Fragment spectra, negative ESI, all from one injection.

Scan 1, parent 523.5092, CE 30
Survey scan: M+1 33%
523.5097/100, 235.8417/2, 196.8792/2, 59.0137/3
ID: Tentative composition C34H67O3-. It comes off at 15.4 min.

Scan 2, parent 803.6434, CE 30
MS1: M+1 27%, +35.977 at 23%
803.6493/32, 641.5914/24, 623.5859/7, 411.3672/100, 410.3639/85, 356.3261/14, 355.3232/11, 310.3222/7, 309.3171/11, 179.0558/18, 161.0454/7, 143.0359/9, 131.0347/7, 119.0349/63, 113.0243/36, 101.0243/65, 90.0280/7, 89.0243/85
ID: The ion is C45H88NO10-. What was isolated is the M+1 isotope of that ion. Estimated probability 0.96. It comes off at 15.5 min.

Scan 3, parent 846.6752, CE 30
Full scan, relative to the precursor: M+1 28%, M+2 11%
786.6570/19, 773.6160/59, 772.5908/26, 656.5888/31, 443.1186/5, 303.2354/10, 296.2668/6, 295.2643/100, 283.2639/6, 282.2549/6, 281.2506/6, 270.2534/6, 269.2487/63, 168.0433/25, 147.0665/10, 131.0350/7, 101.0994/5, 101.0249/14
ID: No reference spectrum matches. Formula: undetermined. It comes off at 14.9 min.

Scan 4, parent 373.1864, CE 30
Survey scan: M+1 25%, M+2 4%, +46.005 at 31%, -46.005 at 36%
373.1861/18 (precursor), 203.1079/15 (C13H15O2-), 194.8631/14, 115.9777/14, 87.0087/26 (C3H3O3-), 59.0137/100 (C2H3O2-)
ID: Tentative composition C18H29O8-. Estimated probability 0.90. It comes off at 15.0 min.

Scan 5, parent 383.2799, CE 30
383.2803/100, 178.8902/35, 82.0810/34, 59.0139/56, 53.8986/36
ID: Tentative composition C22H39O5-. The spectrum may be mixed. It comes off at 15.3 min.

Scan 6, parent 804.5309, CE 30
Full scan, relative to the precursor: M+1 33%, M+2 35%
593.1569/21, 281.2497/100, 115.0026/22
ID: The ion is C43H80ClNO8P-. Another ion of the same compound would help confirm this. It comes off at 15.1 min.

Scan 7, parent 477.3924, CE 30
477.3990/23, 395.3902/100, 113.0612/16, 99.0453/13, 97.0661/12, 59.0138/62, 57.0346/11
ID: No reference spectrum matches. Formula: undetermined. The spectrum may be mixed. It comes off at 15.5 min.

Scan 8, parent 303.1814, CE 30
168.0905/33, 87.0089/74 (C3H3O3-), 59.0139/100 (C2H3O2-)
ID: The ion is C15H27O6-. A better scan would help confirm this. Estimated probability 0.97. The spectrum may be mixed. It comes off at 15.3 min.

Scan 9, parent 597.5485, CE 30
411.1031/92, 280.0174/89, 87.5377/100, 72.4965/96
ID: Tentative composition C36H71N2O4-. What was isolated is the M+2 isotope of that ion. It comes off at 15.0 min.

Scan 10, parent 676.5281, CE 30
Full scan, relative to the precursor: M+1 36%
676.5275/9 (precursor), 498.5338/3, 466.3303/3, 389.7926/3, 255.2307/3, 228.2069/3, 227.2310/3, 227.2016/100 (C14H27O2-), 227.1735/3, 74.8761/3
ID: Tentatively the lipid PC O-29:0 (C37H76NO7P, [M-H]-). A better scan would help confirm this. Estimated probability 0.67. It comes off at 15.3 min.

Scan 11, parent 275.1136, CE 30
143.0716/91 (C7H11O3-), 123.1196/68, 87.0086/82 (C3H3O3-), 69.0914/64, 59.0139/100 (C2H3O2-)
ID: Tentative composition C12H19O7-. Estimated probability 0.79. The spectrum may be mixed. It comes off at 15.2 min.

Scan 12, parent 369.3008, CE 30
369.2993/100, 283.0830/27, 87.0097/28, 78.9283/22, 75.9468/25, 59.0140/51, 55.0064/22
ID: Tentative composition C22H41O4-. The spectrum may be mixed. It comes off at 15.4 min.

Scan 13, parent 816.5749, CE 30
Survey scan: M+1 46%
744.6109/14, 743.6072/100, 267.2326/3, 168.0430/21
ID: The ion is C44H83NO10P-. A better scan would help confirm this. It comes off at 15.0 min.

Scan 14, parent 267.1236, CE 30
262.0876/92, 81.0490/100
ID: Tentative composition C14H19O5-. Another ion of the same compound would help confirm this. The spectrum may be mixed. It comes off at 15.1 min.

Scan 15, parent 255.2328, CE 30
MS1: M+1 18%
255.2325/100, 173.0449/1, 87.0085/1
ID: Tentative composition C16H31O2-. A better scan would help confirm this. It comes off at 15.1 min.

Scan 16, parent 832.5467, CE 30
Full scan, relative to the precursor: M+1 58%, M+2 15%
751.5449/3, 750.5432/21, 464.3144/16, 446.3072/5 (C30H40NO2-), 304.2375/4, 303.2330/100 (C20H31O2-), 259.2437/7 (C19H31-)
ID: Tentative composition C45H80NNaO9P-. It comes off at 15.2 min.

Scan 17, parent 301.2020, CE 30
301.2060/20, 99.0454/20 (C5H7O2-), 87.0091/32 (C3H3O3-), 59.0138/100 (C2H3O2-)
ID: Tentative composition C16H29O5-. Estimated probability 0.90. The spectrum may be mixed. It comes off at 15.5 min.

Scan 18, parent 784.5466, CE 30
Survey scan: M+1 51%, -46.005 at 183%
726.5576/9, 702.5485/20, 506.7958/11, 466.3292/9 (C23H49NO6P-), 404.7677/10, 295.2650/13 (C19H35O2-), 281.2512/10, 279.2341/29, 253.2167/100 (C16H29O2-), 175.9704/9
ID: Tentative composition C43H79NO9P-. Another ion of the same compound would help confirm this. Estimated probability 0.81. It comes off at 15.5 min.

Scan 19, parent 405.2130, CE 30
356.3005/26, 87.6220/26, 73.1348/24, 59.0138/100 (C2H3O2-)
ID: The ion is C19H33O9-. A better scan would help confirm this. Estimated probability 0.93. The spectrum may be mixed. It comes off at 15.5 min.

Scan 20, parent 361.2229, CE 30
357.5930/21, 91.8095/18, 75.5933/18, 73.0294/22 (C3H5O2-), 69.8336/20, 59.0138/100 (C2H3O2-), 54.6793/18, 53.3777/20
ID: Tentative composition C18H33O7-. Estimated probability 0.54. The spectrum may be mixed. It comes off at 15.1 min.

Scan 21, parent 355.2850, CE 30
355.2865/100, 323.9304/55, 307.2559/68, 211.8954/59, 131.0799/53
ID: Tentative composition C21H39O4-. Much of the strong signal is not assigned to this ion. The spectrum may be mixed. It comes off at 15.3 min.

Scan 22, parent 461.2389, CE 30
329.3221/12, 275.1978/14, 208.1465/14 (C13H20O2-•), 116.0624/14 (C9H8-•), 113.0608/22 (C6H9O2-), 109.0360/14, 87.0089/15 (C3H3O3-), 59.0137/100 (C2H3O2-)
ID: Tentative composition C22H37O10-. Estimated probability 0.62. The spectrum may be mixed. It comes off at 15.0 min.

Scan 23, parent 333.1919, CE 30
333.1944/35 (precursor), 199.0975/19 (C10H15O4-), 87.0086/33 (C3H3O3-), 59.0137/100 (C2H3O2-), 57.0345/29 (C3H5O-)
ID: Tentative composition C16H29O7-. A better scan would help confirm this. Estimated probability 0.87. The spectrum may be mixed. It comes off at 15.3 min.

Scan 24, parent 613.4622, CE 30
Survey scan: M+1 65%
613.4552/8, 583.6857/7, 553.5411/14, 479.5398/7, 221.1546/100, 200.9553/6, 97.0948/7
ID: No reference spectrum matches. Formula candidates: C42H61O3- (score 0.31, explains 42%). It comes off at 15.5 min.

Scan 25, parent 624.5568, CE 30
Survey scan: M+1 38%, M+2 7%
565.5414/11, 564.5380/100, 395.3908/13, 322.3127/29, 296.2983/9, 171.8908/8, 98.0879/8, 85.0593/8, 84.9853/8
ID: The ion is C38H74NO5-. It comes off at 15.4 min.

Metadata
Sample origin: Caenorhabditis elegans
Instrument: Thermo Orbitrap ID-X Tribrid
Preparation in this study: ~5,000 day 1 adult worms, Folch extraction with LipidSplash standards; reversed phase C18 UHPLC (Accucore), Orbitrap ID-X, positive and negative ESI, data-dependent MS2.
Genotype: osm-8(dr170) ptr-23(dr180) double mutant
Method: negative mode lipidomics, C18
Medium: NGM plates with OP50, 51 mM NaCl
Time: day 1 adult
Material: whole worms (day 1 adults)
Project: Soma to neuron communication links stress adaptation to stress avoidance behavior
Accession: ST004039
